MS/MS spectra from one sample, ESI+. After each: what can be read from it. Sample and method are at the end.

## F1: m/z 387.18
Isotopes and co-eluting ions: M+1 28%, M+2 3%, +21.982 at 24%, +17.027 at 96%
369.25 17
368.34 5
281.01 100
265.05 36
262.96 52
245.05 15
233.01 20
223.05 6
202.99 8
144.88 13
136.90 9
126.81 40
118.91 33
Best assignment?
Ion formula probably C22H27O6+. The call may need more than this one scan. Eluted at 4353 s. CE 35.

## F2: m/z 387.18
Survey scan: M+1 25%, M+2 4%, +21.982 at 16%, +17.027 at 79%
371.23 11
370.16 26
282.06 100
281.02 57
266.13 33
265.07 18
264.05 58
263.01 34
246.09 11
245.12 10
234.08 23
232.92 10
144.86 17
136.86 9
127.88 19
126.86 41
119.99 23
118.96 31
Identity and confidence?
Ion formula probably C22H27O6+. The call may need more than this one scan. Eluted at 4362 s. CE 35.

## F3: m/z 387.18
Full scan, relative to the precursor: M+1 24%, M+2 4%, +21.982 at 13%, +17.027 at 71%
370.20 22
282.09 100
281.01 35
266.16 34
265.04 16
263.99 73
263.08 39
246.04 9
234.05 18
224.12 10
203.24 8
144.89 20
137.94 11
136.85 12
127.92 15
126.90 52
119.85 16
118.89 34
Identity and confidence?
Ion formula probably C22H27O6+. The call may need more than this one scan. Eluted at 4365 s. CE 35.

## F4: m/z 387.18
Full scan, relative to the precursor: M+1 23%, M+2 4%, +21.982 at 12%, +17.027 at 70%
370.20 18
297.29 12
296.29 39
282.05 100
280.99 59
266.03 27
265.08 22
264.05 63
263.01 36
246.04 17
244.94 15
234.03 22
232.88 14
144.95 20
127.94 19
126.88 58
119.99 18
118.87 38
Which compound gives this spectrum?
Ion formula probably C22H27O6+. The call may need more than this one scan. Eluted at 4367 s. CE 35.

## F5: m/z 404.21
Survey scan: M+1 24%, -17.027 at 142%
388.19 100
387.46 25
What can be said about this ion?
Ion formula probably C22H30NO6+. The call may need more than this one scan. Estimated probability 0.65. Eluted at 4367 s. CE 35.

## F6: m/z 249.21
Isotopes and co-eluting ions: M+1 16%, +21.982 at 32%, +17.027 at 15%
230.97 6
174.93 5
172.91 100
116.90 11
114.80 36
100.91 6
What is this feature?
Ion formula probably C13H29O4+. The call may need more than this one scan. Eluted at 4377 s. CE 35.

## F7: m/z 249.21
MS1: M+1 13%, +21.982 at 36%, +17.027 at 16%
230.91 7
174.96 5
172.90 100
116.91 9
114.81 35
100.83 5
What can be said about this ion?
Ion formula probably C13H29O4+. The call may need more than this one scan. Eluted at 4381 s. CE 35.

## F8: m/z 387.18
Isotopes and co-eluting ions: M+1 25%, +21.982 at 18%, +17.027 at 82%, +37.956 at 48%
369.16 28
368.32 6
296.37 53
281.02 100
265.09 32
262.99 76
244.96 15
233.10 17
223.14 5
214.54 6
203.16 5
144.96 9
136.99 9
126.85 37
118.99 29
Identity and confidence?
Ion formula probably C22H27O6+. The call may need more than this one scan. Eluted at 4385 s. CE 35.

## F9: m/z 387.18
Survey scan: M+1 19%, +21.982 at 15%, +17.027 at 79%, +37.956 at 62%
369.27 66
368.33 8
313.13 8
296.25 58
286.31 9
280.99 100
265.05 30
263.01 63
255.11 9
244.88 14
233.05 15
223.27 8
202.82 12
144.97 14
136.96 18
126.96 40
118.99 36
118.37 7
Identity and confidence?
Ion formula probably C22H27O6+. The call may need more than this one scan. Eluted at 4389 s. CE 35.

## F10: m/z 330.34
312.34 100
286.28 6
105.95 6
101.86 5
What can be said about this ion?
Ion formula probably C20H44NO2+. The call may need more than this one scan. Eluted at 4430 s. CE 35.

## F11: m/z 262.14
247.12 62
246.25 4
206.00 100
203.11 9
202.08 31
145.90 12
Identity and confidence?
Ion formula probably C15H20NO3+. The call may need more than this one scan. Eluted at 4433 s. CE 35.

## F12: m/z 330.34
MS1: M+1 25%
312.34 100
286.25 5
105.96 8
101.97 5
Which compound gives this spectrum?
Ion formula probably C20H44NO2+. The call may need more than this one scan. Eluted at 4437 s. CE 35.

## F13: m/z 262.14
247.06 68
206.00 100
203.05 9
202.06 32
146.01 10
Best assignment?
Ion formula probably C15H20NO3+. The call may need more than this one scan. Eluted at 4440 s. CE 35.

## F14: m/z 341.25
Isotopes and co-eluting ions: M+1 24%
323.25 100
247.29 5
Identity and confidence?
Ion formula probably C23H33O2+. The call may need more than this one scan. Eluted at 4441 s. CE 35.

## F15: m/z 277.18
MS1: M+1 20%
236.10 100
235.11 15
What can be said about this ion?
Ion formula probably C17H25O3+. The call may need more than this one scan. Eluted at 4441 s. CE 35.

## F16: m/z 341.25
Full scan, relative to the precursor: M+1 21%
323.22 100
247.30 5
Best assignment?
Ion formula probably C23H33O2+. The call may need more than this one scan. Eluted at 4445 s. CE 35.

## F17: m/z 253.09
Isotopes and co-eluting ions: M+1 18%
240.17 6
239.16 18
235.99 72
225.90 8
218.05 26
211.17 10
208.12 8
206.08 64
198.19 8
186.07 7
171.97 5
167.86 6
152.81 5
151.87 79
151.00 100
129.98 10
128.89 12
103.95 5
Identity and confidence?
Ion formula probably C16H13O3+. The call may need more than this one scan. Eluted at 4449 s. CE 35.

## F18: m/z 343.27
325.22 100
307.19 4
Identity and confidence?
Ion formula probably C20H39O2S+. The call may need more than this one scan. Eluted at 4453 s. CE 35.

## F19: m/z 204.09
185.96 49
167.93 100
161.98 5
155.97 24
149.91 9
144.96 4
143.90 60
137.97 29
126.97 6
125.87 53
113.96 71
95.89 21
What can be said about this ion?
Ion formula probably C8H14NO5+. The call may need more than this one scan. Eluted at 4457 s. CE 35.

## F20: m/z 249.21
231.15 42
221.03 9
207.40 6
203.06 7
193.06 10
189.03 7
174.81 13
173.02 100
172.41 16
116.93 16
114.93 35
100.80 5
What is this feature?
Ion formula probably C13H29O4+. The call may need more than this one scan. Eluted at 4457 s. CE 35.

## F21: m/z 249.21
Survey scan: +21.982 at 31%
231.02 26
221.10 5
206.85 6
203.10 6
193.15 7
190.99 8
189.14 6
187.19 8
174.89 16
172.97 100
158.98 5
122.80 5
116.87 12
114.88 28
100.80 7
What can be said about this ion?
Ion formula probably C13H29O4+. The call may need more than this one scan. Eluted at 4461 s. CE 35.

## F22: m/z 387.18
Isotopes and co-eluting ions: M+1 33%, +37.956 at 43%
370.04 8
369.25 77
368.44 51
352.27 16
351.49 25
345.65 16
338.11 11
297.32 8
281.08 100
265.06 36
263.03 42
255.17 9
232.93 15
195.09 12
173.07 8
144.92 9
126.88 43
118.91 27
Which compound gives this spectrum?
Ion formula probably C22H27O6+. The call may need more than this one scan. Eluted at 4462 s. CE 35.

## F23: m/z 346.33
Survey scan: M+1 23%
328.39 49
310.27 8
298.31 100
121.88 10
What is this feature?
Ion formula probably C20H44NO3+. The call may need more than this one scan. Estimated probability 0.76. Eluted at 4464 s. CE 35.
Chance of each structure: tris(2-hydroxyethyl)-tetradecylazanium, CCCCCCCCCCCCCC[N+](CCO)(CCO)CCO as [M]+ 0.34 | 2-[2-(2-hydroxyethoxy)ethyl-tetradecylamino]ethanol, CCCCCCCCCCCCCCN(CCO)CCOCCO as [M+H]+ 0.07 | not listed 0.59

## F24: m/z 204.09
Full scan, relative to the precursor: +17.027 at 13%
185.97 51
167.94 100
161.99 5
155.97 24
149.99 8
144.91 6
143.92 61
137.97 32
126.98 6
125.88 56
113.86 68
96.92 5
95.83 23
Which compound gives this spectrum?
Ion formula probably C8H14NO5+. The call may need more than this one scan. Eluted at 4464 s. CE 35.

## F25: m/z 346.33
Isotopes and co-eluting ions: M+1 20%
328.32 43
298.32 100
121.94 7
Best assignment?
Ion formula probably C20H44NO3+. The call may need more than this one scan. Eluted at 4468 s. CE 35.

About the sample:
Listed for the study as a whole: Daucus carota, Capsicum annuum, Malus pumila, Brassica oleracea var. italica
Acquired on: LTQ-FT (Thermo Fisher Scientific)
Run details: organism: Capsicum annuum; isolate: KDRI2022_SE62_KP009; tissue: fruit
Project: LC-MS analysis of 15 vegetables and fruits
